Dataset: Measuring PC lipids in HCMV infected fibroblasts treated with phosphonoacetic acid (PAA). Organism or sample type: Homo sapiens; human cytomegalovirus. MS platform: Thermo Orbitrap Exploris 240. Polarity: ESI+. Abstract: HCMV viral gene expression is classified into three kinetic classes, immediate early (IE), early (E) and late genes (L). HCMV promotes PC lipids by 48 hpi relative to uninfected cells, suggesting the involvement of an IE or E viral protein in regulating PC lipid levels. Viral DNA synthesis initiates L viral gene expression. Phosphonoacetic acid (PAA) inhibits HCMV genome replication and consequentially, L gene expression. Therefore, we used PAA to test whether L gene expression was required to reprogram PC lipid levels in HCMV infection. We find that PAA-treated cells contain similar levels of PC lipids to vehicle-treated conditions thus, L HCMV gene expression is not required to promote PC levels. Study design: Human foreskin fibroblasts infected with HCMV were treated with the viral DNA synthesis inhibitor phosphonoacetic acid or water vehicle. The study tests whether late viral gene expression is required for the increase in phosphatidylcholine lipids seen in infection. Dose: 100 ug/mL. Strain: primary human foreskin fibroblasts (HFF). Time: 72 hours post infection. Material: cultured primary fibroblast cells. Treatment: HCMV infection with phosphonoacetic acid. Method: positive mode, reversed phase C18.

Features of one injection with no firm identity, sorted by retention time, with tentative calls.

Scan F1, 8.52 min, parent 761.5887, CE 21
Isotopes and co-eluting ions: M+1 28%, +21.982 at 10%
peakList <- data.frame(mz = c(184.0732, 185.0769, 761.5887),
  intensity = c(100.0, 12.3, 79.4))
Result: Likely the lipid PC 34:1 (C42H82NO8P, [M+H]+). What was isolated is the M+1 isotope of that ion.

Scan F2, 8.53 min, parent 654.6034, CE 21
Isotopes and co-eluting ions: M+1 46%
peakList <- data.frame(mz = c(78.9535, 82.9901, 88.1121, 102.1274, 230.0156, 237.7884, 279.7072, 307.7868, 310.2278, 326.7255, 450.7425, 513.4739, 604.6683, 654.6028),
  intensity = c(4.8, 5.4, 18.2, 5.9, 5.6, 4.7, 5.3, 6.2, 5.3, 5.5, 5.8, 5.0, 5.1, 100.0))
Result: Ion formula probably C40H80NO5+. A better scan would help confirm this.

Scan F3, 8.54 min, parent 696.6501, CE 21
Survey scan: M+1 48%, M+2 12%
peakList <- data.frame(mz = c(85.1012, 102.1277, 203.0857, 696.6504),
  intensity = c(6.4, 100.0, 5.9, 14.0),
  assignment = c("C6H13+", NA, NA, "C43H86NO5+ precursor"))
Result: Ion formula probably C43H86NO5+.

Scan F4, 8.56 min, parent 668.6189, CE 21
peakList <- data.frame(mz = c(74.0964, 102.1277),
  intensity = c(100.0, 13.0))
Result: Ion formula probably C41H82NO5+. Class: Glycerolipids. The spectrum may be mixed.

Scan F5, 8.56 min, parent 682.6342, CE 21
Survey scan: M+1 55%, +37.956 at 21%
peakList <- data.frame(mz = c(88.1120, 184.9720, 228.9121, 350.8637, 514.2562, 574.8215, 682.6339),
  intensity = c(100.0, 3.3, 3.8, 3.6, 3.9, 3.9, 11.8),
  assignment = c("C5H14N+", NA, NA, NA, NA, NA, "C42H84NO5+ precursor"))
Result: Ion formula probably C42H84NO5+.

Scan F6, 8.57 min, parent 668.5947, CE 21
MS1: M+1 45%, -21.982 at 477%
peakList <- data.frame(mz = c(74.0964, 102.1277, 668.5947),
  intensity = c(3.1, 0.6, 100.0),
  assignment = c("C4H12N+", "C6H16N+", "C42H79NNaO3+ precursor"))
Result: Lipid Cer 42:3;O2 (C42H79NO3, [M+Na]+); chains and positions are not fixed. Another ion of the same compound would help confirm this.

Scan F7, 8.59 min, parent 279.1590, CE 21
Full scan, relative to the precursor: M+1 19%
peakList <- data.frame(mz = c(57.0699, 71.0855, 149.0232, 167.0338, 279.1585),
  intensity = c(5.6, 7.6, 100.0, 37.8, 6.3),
  assignment = c("C4H9+", "C5H11+", "C8H5O3+", "C8H7O4+", "C16H23O4+ precursor"))
Result: Tentatively MEHP, CCCCC(CC)COC(=O)c1ccccc1C(=O)O (C16H22O4, [M+H]+). Class: Benzene and substituted derivatives.
Possible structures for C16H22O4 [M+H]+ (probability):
- MEHP, CCCCC(CC)COC(=O)c1ccccc1C(=O)O: 67%
- Octyl hydrogen phthalate, CCCCCCCCOC(=O)c1ccccc1C(=O)O: 4%
- something else: 29%

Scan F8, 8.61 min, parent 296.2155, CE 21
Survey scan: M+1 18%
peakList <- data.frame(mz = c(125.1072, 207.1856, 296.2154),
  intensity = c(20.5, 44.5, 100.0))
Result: Candidate ion formulas, none certain: C16H30N3S+ (72% of fragment height). The first would be C16H29N3S as [M+H]+. If C16H30N3S+: main product ions: 207.1856 C13H23N2+, 125.1072 C7H13N2+.

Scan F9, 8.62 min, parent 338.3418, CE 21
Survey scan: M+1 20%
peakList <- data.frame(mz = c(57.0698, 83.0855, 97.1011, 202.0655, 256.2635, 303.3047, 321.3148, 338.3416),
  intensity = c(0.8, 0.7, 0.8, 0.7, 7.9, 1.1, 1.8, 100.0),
  assignment = c("C4H9+", "C6H11+", "C7H13+", NA, "C16H34NO+ loss of C6H10", "C22H39+ loss of H2O + NH3", "C22H41O+ loss of NH3", "C22H44NO+ precursor"))
Result: Ion C22H44NO+, likely [M+H]+ of C22H43NO; structure open.
Possible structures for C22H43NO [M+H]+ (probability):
- N-cyclohexylhexadecanamide, CCCCCCCCCCCCCCCC(=O)NC1CCCCC1: 11%
- something else: 89%

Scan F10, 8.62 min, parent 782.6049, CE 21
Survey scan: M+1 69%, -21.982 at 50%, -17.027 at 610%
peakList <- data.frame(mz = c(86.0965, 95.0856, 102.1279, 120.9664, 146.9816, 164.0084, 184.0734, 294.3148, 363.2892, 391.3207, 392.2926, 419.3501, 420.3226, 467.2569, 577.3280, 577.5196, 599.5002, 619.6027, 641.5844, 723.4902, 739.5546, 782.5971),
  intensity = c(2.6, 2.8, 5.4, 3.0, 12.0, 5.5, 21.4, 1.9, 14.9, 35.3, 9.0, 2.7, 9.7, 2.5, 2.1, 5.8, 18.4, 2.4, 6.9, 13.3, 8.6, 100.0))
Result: Mass differences fit C2H8NO4P to 641.5844.

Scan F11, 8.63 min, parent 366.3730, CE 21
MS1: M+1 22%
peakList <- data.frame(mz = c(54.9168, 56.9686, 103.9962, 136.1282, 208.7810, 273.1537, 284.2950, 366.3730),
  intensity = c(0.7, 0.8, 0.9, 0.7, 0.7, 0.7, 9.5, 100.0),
  assignment = c(NA, NA, NA, NA, NA, NA, "C18H38NO+ loss of C6H10", "C24H48NO+ precursor"))
Result: Ion formula probably C24H48NO+.
Possible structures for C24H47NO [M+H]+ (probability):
- N-cyclohexyloctadecanamide, CCCCCCCCCCCCCCCCCC(=O)NC1CCCCC1: 12%
- something else: 88%

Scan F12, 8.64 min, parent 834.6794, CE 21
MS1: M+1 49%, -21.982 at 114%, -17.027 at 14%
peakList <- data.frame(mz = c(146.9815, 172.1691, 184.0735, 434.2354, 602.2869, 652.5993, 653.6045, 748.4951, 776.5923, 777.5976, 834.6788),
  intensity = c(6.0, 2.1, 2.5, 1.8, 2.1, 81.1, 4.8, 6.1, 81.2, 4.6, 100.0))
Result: The ion is C48H93NNaO8+. Another ion of the same compound would help confirm this.

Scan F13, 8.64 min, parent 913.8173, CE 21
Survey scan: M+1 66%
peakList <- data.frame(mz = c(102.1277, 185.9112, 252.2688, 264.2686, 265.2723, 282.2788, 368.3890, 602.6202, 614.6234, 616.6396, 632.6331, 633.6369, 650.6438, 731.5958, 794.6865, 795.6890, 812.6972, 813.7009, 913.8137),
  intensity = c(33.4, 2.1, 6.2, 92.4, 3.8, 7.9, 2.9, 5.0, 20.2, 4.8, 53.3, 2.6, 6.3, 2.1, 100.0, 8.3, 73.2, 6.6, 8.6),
  assignment = c("C6H16N+", NA, "C17H34N+", "C18H34N+", NA, "C18H36NO+", NA, NA, NA, "C42H82NO+", "C42H82NO2+", NA, "C42H84NO3+", NA, NA, NA, "C48H94NO8+", NA, "C54H109N2O8+ precursor"))
Result: Ion formula probably C54H109N2O8+.

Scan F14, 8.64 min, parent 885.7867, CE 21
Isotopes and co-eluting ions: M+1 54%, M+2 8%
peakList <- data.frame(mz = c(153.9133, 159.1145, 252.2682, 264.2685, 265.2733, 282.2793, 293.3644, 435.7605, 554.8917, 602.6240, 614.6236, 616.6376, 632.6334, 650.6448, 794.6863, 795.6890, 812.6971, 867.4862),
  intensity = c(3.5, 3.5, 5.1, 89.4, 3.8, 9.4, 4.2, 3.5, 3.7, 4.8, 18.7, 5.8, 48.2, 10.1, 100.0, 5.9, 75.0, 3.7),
  assignment = c(NA, NA, "C17H34N+", "C18H34N+", NA, "C18H36NO+", NA, NA, NA, "C41H80NO+", NA, "C42H82NO+", "C42H82NO2+", "C42H84NO3+", NA, NA, "C48H94NO8+ loss of C4H11N", NA))
Result: The ion is C52H105N2O8+.

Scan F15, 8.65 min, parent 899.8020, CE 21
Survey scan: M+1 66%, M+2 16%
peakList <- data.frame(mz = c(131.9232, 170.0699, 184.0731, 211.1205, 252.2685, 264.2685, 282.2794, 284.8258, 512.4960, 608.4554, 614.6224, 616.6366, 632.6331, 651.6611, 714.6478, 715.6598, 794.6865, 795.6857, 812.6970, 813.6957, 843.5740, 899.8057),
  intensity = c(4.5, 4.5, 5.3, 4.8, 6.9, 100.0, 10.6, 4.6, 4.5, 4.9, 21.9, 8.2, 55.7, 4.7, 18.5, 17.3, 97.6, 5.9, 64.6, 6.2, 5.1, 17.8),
  assignment = c(NA, NA, NA, NA, "C17H34N+", "C18H34N+", "C18H36NO+", NA, NA, NA, NA, NA, "C42H82NO2+", NA, NA, NA, NA, NA, "C48H94NO8+ loss of C5H13N", NA, NA, "C53H107N2O8+ precursor"))
Result: Tentatively the lipid HexCer 47:1;O2 (C53H103NO8, [M+NH4]+).
